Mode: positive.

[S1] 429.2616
m/z 429.2621,1000 [C24H38NaO5+ precursor]; 427.2498,50; 427.2068,49; 395.3005,73; 355.2588,52 [C22H36NaO2+ (loss of C2H2O3)]; 305.2106,37 [C19H29O3+ (loss of C5H9NaO2)]; 253.1924,73; 249.1859,40; 145.1008,63 [C11H13+]; 121.0994,64; 105.0703,44 [C8H9+]; 97.1018,40 [C7H13+].
Best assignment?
Tentative composition C24H38NaO5+. This scan alone may not settle the call. Confidence 0.86. Retention time: 320 s.

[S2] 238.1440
m/z 238.1432,93 [C13H20NO3+ precursor]; 179.1284,75; 178.1219,1000 [C11H16NO+ (loss of C2H4O2)]; 150.1267,50 [C10H16N+ (loss of C3H4O3)]; 149.0820,29; 149.0639,24; 148.0750,155 [C9H10NO+ (loss of C4H10O2)]; 137.0960,88 [C9H13O+ (loss of C4H7NO2)]; 136.1131,170; 135.1045,46; 122.0949,44; 121.0859,41 [C5H13O3+ (loss of C8H7N)]; 119.0865,47; 109.0638,91 [C7H9O+ (loss of C6H11NO2)]; 108.0794,72; 95.0820,27; 93.0719,23; 91.0557,27.
What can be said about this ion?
Ion C13H20NO3+, likely [M+H]+ of C13H19NO3; structure open. Confidence 0.85. Retention time: 323 s.

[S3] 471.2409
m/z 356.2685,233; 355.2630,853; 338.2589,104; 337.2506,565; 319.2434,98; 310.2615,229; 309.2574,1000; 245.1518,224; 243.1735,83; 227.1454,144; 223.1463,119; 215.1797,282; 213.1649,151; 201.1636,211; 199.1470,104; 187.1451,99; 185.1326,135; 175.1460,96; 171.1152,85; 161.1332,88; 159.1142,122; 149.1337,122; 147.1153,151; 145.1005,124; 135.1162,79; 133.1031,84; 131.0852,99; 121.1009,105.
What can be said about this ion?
Ion C24H39O7S+, likely [M+H]+ of C24H38O7S; structure open. Retention time: 323 s.

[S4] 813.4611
m/z 615.3895,146 [C36H55O8+ (loss of C6H14O7)]; 458.3708,350; 457.3667,917 [C30H49O3+]; 440.3605,307; 439.3571,1000 [C30H47O2+]; 422.3479,273; 421.3481,656; 399.3283,133; 381.3172,84; 331.2633,94 [C22H35O2+]; 263.1982,85; 255.2115,89; 245.1920,117; 233.1885,129 [C16H25O+]; 229.1957,84 [C17H25+]; 219.1754,186; 215.1786,90 [C16H23+]; 203.1798,184 [C15H23+]; 193.1583,122 [C13H21O+]; 191.1780,102; 189.1642,114 [C14H21+]; 177.1620,130; 177.0404,106; 175.1472,105 [C13H19+]; 163.0604,330 [C6H11O5+]; 159.0285,251 [C6H7O5+]; 145.0494,116 [C6H9O4+]; 141.0180,567 [C6H5O4+].
Which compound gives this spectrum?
Tentatively Kudzusaponin SA1, CC1(C)CC2C3=CCC4C5(C)CCC(OC6OC(C(=O)O)C(O)C(O)C6OC6OC(CO)C(O)C(O)C6O)C(C)(CO)C5CCC4(C)C3(C)CCC2(C)C(O)C1O or a related isomer (C42H68O15, [M+H]+). Confidence 0.52. Retention time: 326 s.
Chance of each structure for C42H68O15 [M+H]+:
- Kudzusaponin SA1, CC1(C)CC2C3=CCC4C5(C)CCC(OC6OC(C(=O)O)C(O)C(O)C6OC6OC(CO)C(O)C(O)C6O)C(C)(CO)C5CCC4(C)C3(C)CCC2(C)C(O)C1O, p=0.35
- CC1(CO)CCC2(CO)C(O)CC3(C)C(=CCC4C5(C)CCC(OC6OC(C(=O)O)C(O)C(OC7OC(CO)C(O)C(O)C7O)C6O)C(C)(C)C5CCC43C)C2C1, p=0.04
- CC1(CO)CC(O)C2(C)CCC3(C)C(=CCC4C5(C)CCC(OC6OC(C(=O)O)C(O)C(O)C6OC6OC(CO)C(O)C(O)C6O)C(C)(CO)C5CCC43C)C2C1, p=0.04
- none of these, p=0.57

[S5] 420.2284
m/z 303.1725,18; 297.1508,36; 296.1473,202; 295.1957,10; 295.1442,1000 [C18H19N2O2+ (loss of C7H11NO)]; 280.1199,24; 277.1323,24; 249.1432,15; 235.1227,28; 180.1012,71 [C10H14NO2+]; 178.0852,13; 167.0887,35; 166.0860,296 [C9H12NO2+]; 164.0696,33; 131.0675,18; 130.0652,123 [C9H8N+]; 124.0748,13.
Which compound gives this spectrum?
Tentative composition C25H30N3O3+. Confidence 0.61. Retention time: 328 s.

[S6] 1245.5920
m/z 615.3842,22; 597.3834,20; 458.3715,44; 457.3698,111; 440.3610,54; 439.3581,148 [C30H47O2+]; 422.3529,42; 421.3504,95 [C23H49O6+]; 381.3168,19; 363.3103,18; 333.1074,25; 332.1036,95; 331.1012,447 [C14H19O9+]; 271.0815,130 [C12H15O7+]; 231.1759,18; 215.1806,19; 211.0590,90 [C10H11O5+]; 207.1720,23; 189.1627,25; 171.0570,30; 170.0520,100; 169.0493,1000 [C8H9O4+]; 149.1301,25; 141.0178,36; 139.0395,49 [C7H7O3+]; 127.0393,66 [C6H7O3+]; 109.0285,281 [C6H5O2+]; 97.0282,18.
Best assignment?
Tentatively Soyasaponin Ah, CC(=O)OCC1OC(OC2C(O)COC(OC3C(O)C(C)(C)CC4C5=CCC6C7(C)CCC(OC8OC(C(=O)O)C(O)C(O)C8OC8OCC(O)C(O)C8O)C(C)(CO)C7CCC6(C)C5(C)CCC43C)C2O)C(OC(C)=O)C(OC(C)=O)C1OC(C)=O or a related isomer (C60H92O27, [M+H]+). Likely class: Prenol lipids. Confidence 0.69. Retention time: 330 s.
Chance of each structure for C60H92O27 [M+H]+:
- Soyasaponin Ah, CC(=O)OCC1OC(OC2C(O)COC(OC3C(O)C(C)(C)CC4C5=CCC6C7(C)CCC(OC8OC(C(=O)O)C(O)C(O)C8OC8OCC(O)C(O)C8O)C(C)(CO)C7CCC6(C)C5(C)CCC43C)C2O)C(OC(C)=O)C(OC(C)=O)C1OC(C)=O, p=0.69
- none of these, p=0.31

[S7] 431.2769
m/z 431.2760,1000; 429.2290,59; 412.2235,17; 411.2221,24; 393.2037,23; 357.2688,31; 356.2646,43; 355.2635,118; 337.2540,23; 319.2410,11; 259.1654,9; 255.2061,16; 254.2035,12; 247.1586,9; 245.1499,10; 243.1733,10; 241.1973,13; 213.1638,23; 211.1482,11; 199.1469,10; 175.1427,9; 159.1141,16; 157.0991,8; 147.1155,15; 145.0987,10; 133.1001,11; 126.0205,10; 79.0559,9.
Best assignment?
cholic acid, CC(CCC(=O)O)C1CCC2C3C(O)CC4CC(O)CCC4(C)C3CC(O)C12C or a close isomer (C24H40O5, [M+Na]+). Retention time: 338 s.

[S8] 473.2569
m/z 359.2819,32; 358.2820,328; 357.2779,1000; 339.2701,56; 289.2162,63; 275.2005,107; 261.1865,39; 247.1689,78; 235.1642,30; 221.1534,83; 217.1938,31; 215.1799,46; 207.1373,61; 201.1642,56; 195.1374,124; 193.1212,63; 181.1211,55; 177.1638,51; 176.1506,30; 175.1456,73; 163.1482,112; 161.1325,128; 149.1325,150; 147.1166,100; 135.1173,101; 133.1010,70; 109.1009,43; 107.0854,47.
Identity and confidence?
Composition C24H41O7S+; not identified further. Much of the strong signal is not assigned to this ion. Retention time: 339 s.

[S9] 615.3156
m/z 615.3160,329 [C33H44N4NaO6+ precursor]; 530.2180,11; 529.2155,38; 511.2047,29; 493.1912,22; 491.2303,26; 490.2311,72; 446.2386,12; 413.2373,17; 367.1612,28; 366.1538,23; 326.1556,98; 325.1530,470; 315.1581,19; 314.1554,210; 313.1526,1000; 303.1717,26; 281.1635,39; 203.0866,54; 202.0838,481 [C10H13NNaO2+]; 190.0839,40; 180.1023,28; 146.0575,62 [C7H9NNaO+].
Identity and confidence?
Likely Urobilinogen, CCC1=C(C)C(Cc2[nH]c(Cc3[nH]c(CC4NC(=O)C(C)=C4CC)c(C)c3CCC(=O)O)c(CCC(=O)O)c2C)NC1=O (C33H44N4O6, [M+Na]+). Likely class: Tetrapyrroles and derivatives. Confidence 0.72. Retention time: 342 s.
Chance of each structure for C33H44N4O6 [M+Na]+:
- Urobilinogen, CCC1=C(C)C(Cc2[nH]c(Cc3[nH]c(CC4NC(=O)C(C)=C4CC)c(C)c3CCC(=O)O)c(CCC(=O)O)c2C)NC1=O, p=0.72
- CCC1=C(C)C(Cc2[nH]c(Cc3[nH]c(CC4NC(=O)C(CC)=C4C)c(C)c3CCC(=O)O)c(CCC(=O)O)c2C)NC1=O, p=0.08
- none of these, p=0.20

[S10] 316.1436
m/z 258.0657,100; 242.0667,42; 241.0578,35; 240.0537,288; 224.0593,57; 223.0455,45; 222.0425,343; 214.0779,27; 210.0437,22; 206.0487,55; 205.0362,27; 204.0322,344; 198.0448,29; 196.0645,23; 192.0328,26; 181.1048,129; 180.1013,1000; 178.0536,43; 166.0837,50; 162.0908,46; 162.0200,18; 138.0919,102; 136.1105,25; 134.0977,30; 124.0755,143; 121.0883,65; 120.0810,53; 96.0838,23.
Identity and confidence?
Likely calcium adduct ion: CaC13H26NO5+. Confidence 0.51. Retention time: 345 s.

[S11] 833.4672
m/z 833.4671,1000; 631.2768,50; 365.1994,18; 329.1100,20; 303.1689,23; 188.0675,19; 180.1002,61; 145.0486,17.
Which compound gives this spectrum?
Tentative composition C43H70NaO14+. This scan alone may not settle the call. Retention time: 346 s.

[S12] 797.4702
m/z 599.4005,127 [C29H59O12+ (loss of C13H10O2)]; 442.3775,368 [C30H50O2+•]; 441.3741,719 [C30H49O2+]; 424.3657,464; 423.3623,1000 [C30H47O+]; 405.3519,220 [C30H45+]; 383.3286,128 [C27H43O+]; 365.3258,119; 233.1898,152 [C16H25O+]; 221.1878,120; 219.1756,177; 217.1965,200; 215.1788,95 [C16H23+]; 207.1739,136 [C14H23O+]; 205.1619,109; 203.1799,331 [C15H23+]; 201.1639,139 [C15H21+]; 189.1637,201 [C14H21+]; 177.1645,127; 177.0411,128; 163.1485,114 [C12H19+]; 163.0596,351 [C6H11O5+]; 159.0261,170; 149.1282,88; 145.0488,149 [C6H9O4+]; 141.0174,408 [C6H5O4+]; 131.0347,90; 109.1006,132 [C8H13+].
Identity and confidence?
Tentatively Soyasaponin III, CC1(C)CC(O)C2(C)CCC3(C)C(=CCC4C5(C)CCC(OC6OC(C(=O)O)C(O)C(O)C6OC6OC(CO)C(O)C(O)C6O)C(C)(CO)C5CCC43C)C2C1 or a related isomer (C42H68O14, [M+H]+). Likely class: Prenol lipids. Confidence 0.68. Retention time: 347 s.
Chance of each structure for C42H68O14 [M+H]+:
- Soyasaponin III, CC1(C)CC(O)C2(C)CCC3(C)C(=CCC4C5(C)CCC(OC6OC(C(=O)O)C(O)C(O)C6OC6OC(CO)C(O)C(O)C6O)C(C)(CO)C5CCC43C)C2C1, p=0.68
- CC1(C)CC2C3=CCC4C5(C)CCC(OC6OC(C(=O)O)C(O)C(O)C6OC6OC(CO)C(O)C(O)C6O)C(C)(CO)C5CCC4(C)C3(C)CCC2(C)CC1O, p=0.07
- none of these, p=0.25

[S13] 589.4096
m/z 440.3621,203; 439.3575,521 [C30H47O2+ (loss of C5H10O5)]; 423.3571,114; 422.3513,541 [C30H46O+•]; 421.3470,1000 [C30H45O+ (loss of C5H12O6)]; 409.3471,150 [C29H45O+ (loss of C6H12O6)]; 343.1656,112; 303.1704,354; 267.2101,158 [C20H27+]; 245.1883,218 [C17H25O+]; 233.1914,135; 219.1745,185 [C15H23O+]; 215.1812,132; 203.1795,128 [C15H23+]; 201.1649,261; 199.1480,174 [C15H19+]; 189.1632,129 [C14H21+]; 187.1494,111; 180.1019,407; 175.1480,153 [C13H19+]; 171.1178,113; 163.1466,118; 161.1327,161 [C12H17+]; 159.1163,148 [C12H15+]; 149.1332,253 [C11H17+]; 135.1168,181 [C10H15+]; 123.1163,164 [C9H15+]; 95.0861,143 [C7H11+].
Best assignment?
Tentative composition C35H57O7+. Confidence 0.69. Retention time: 350 s.

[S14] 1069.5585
m/z 600.3918,30; 599.3935,80 [C36H55O7+]; 581.3810,59; 568.4061,56; 567.4054,100; 441.3731,44 [C30H49O2+]; 425.3683,69; 424.3664,367; 423.3622,1000 [C30H47O+]; 406.3549,71; 405.3521,256 [C30H45+]; 365.3195,59 [C27H41+]; 217.1946,109 [C16H25+]; 207.1722,28; 205.1583,34; 203.1804,60; 201.1638,60 [C15H21+]; 191.1795,41 [C14H23+]; 189.1643,56 [C14H21+]; 179.1803,29; 177.1646,48; 163.0594,34; 159.0290,38; 147.0646,50 [C6H11O4+]; 145.0488,301 [C6H9O4+]; 141.0173,83 [C6H5O4+]; 129.0547,61 [C6H9O3+]; 127.0392,90 [C6H7O3+].
Which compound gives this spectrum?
[M+H]+ of C54H84O21; probably Soyasaponin bg, CC1=C(O)C(=O)CC(OC2CC(C)(C)CC3C4=CCC5C6(C)CCC(OC7OC(C(=O)O)C(O)C(O)C7OC7OC(CO)C(O)C(O)C7OC7OC(C)C(O)C(O)C7O)C(C)(CO)C6CCC5(C)C4(C)CCC23C)O1 or a near isomer. Confidence 0.72. Retention time: 357 s.
Chance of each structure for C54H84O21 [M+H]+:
- Soyasaponin bg, CC1=C(O)C(=O)CC(OC2CC(C)(C)CC3C4=CCC5C6(C)CCC(OC7OC(C(=O)O)C(O)C(O)C7OC7OC(CO)C(O)C(O)C7OC7OC(C)C(O)C(O)C7O)C(C)(CO)C6CCC5(C)C4(C)CCC23C)O1, p=0.72
- none of these, p=0.28

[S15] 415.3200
m/z 413.2393,223; 397.2737,126; 358.2784,311; 357.2780,1000 [C24H37O2+ (loss of C3H6O)]; 321.2544,118; 261.1829,148; 247.1648,96; 243.2098,188 [C18H27+ (loss of C9H16O3)]; 215.1779,287 [C16H23+]; 213.1623,130 [C16H21+]; 201.1639,146 [C15H21+]; 195.1367,105 [C12H19O2+]; 189.1609,108; 187.1490,141; 181.1215,151 [C11H17O2+]; 175.1474,252 [C13H19+]; 161.1337,267; 159.1169,161 [C12H15+]; 147.1167,159 [C11H15+]; 145.0994,128; 135.1166,141 [C10H15+]; 133.0999,104; 121.1001,124 [C9H13+]; 119.0844,264 [C9H11+]; 109.1035,126; 107.0858,158 [C8H11+]; 105.0701,134 [C8H9+]; 95.0854,112 [C7H11+].
What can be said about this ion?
Tentatively CC(CCC(=O)OCCCO)C1CCC2C3CCC4CC(O)CCC4(C)C3CC(O)C12C or a related isomer (C27H46O5, [M+H-2H2O]+). Likely class: Steroids and steroid derivatives. Confidence 0.61. Retention time: 357 s.
Chance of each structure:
- CC(CCC(=O)OCCCO)C1CCC2C3CCC4CC(O)CCC4(C)C3CC(O)C12C as [M+H-2H2O]+, p=0.30
- CC(CCC(=O)OCCCO)C1CCC2C3C(O)CC4CC(O)CCC4(C)C3CCC12C as [M+H-2H2O]+, p=0.14
- C=CCOC(=O)CCC(C)C1CCC2C3CCC4CC(O)CCC4(C)C3CC(O)C12C as [M+H-H2O]+, p=0.07
- COCCOC(=O)CCC(C)C1CCC2C3CCC4CC(O)CCC4(C)C3CC(O)C12C as [M+H-2H2O]+, p=0.03
- none of these, p=0.46

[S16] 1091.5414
m/z 1091.5408,1000 [C54H84NaO21+ precursor]; 823.5475,33; 508.1313,34; 507.1316,129; 415.2823,69; 357.2791,46 [C24H37O2+]; 331.0973,34 [C21H15O4+].
Which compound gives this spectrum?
Tentatively Soyasaponin bg, CC1=C(O)C(=O)CC(OC2CC(C)(C)CC3C4=CCC5C6(C)CCC(OC7OC(C(=O)O)C(O)C(O)C7OC7OC(CO)C(O)C(O)C7OC7OC(C)C(O)C(O)C7O)C(C)(CO)C6CCC5(C)C4(C)CCC23C)O1 or a related isomer (C54H84O21, [M+Na]+). Confidence 0.69. Retention time: 358 s.
Chance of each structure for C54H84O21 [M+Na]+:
- Soyasaponin bg, CC1=C(O)C(=O)CC(OC2CC(C)(C)CC3C4=CCC5C6(C)CCC(OC7OC(C(=O)O)C(O)C(O)C7OC7OC(CO)C(O)C(O)C7OC7OC(C)C(O)C(O)C7O)C(C)(CO)C6CCC5(C)C4(C)CCC23C)O1, p=0.69
- none of these, p=0.31

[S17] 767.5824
m/z 379.2495,13; 376.2908,19; 375.2894,63 [C24H39O3+]; 359.2833,38; 358.2826,273; 357.2787,1000 [C24H37O2+]; 355.2611,14; 343.2650,35; 340.2707,33; 339.2681,146 [C24H35O+]; 321.2561,29; 275.2037,14; 261.1868,38; 243.2104,22; 235.1728,22; 229.1533,14; 221.1521,18; 209.1553,13; 207.1389,20; 201.1655,14; 195.1406,18; 177.1582,13; 175.1469,15; 161.1332,29; 147.1149,16; 135.1178,29; 133.1020,29; 121.1021,20.
Which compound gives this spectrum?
Tentative composition C48H79O7+. Another ion of the same compound would help confirm this. Confidence 0.78. Retention time: 361 s.

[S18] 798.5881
m/z 606.4015,22; 605.8985,46; 605.3954,73; 431.2775,33; 414.2706,104; 413.2668,1000 [C26H37O4+]; 410.7606,28; 410.2591,48; 408.3142,11; 401.7572,15; 401.2532,38; 393.2923,12; 392.2878,86; 392.2516,16; 391.2844,308 [C24H39O4+]; 375.2810,12; 374.2774,74; 373.2745,312 [C24H37O3+]; 356.2675,34; 355.2633,144 [C24H35O2+]; 337.2520,30; 310.2592,17; 309.2577,74 [C23H33+].
What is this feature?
Tentative composition C48H80NO8+. Another ion of the same compound would help confirm this. Confidence 0.88. Retention time: 364 s.

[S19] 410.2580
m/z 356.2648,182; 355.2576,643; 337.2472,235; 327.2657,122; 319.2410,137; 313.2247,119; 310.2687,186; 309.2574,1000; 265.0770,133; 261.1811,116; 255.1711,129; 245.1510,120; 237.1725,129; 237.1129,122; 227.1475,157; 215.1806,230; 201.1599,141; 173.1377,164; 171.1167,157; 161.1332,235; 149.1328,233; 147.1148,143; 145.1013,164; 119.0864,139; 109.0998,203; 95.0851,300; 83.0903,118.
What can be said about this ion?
Fragments with one fitting formula: 171.1167 C13H15+, 149.1328 C11H17+, 145.1013 C11H13+, 95.0851 C7H11+. Retention time: 366 s.

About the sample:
Organism or sample type: Acinonyx jubatus
MS platform: maXis
Run details: material: feces; treatment: original diet (Special Beef); health: healthy; method: C18 positive ESI maXis
Dataset: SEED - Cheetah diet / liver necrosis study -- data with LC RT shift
